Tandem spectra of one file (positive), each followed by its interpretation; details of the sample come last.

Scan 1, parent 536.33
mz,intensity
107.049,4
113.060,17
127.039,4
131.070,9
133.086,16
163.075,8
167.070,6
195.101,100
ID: By mass alone: 131.070 C6H11O3+, 113.060 C6H9O2+. Retention 145 s.

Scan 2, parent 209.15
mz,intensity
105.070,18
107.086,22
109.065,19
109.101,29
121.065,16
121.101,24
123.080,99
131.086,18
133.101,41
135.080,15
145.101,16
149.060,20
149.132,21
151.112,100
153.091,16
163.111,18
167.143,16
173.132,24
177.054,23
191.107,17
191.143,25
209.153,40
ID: Unassigned. Retention 146 s.

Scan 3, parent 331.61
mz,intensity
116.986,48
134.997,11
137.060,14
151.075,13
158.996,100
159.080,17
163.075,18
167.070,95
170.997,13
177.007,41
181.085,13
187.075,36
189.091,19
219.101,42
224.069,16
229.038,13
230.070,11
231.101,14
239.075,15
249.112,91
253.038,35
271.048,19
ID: Not annotated. Retention 146 s.

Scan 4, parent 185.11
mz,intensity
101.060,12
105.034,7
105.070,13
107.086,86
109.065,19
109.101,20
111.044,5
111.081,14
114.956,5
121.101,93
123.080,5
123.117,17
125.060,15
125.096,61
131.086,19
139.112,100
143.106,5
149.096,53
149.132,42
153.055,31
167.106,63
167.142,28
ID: By mass alone: 149.132 C11H17+, 123.117 C9H15+, 121.101 C9H13+, 109.101 C8H13+, 107.086 C8H11+. Retention 146 s.

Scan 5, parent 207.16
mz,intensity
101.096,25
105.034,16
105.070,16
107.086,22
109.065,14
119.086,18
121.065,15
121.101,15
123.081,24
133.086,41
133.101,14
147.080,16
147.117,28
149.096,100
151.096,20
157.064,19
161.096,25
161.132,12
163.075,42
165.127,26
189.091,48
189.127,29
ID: By mass alone: 161.132 C12H17+, 147.117 C11H15+, 133.101 C10H13+, 101.096 C6H13O+. Retention 147 s.

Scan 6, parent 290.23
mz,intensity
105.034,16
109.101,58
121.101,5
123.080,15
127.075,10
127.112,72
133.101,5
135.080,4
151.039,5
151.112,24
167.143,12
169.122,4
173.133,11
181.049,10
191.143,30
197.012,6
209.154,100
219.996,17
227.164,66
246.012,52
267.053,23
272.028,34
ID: No annotation. Retention 147 s.

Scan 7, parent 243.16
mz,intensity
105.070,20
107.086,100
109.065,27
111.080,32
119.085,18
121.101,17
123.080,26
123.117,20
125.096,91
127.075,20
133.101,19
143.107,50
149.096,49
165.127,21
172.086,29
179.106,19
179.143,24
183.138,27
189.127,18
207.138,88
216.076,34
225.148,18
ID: By mass alone: 172.086 C10H10N3+, 143.107 C8H15O2+, 125.096 C8H13O+, 123.117 C9H15+, 123.080 C8H11O+, 121.101 C9H13+, 109.065 C7H9O+, 107.086 C8H11+. Retention 149 s.

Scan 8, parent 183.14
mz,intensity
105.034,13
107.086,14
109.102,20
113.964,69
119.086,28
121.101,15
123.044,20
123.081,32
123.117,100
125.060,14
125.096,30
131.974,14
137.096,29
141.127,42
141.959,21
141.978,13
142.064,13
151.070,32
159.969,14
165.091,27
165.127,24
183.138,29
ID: By mass alone: 125.096 C8H13O+, 125.060 C7H9O2+, 123.117 C9H15+, 123.081 C8H11O+, 121.101 C9H13+, 109.102 C8H13+, 107.086 C8H11+. Retention 149 s.

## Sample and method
Listed for the study as a whole: Homo sapiens, Felis catus
Mass spectrometer: qExactive
Run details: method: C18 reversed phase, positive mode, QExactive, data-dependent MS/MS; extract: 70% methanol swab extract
Dataset: Fermentation Festival Samples GNPS
Repository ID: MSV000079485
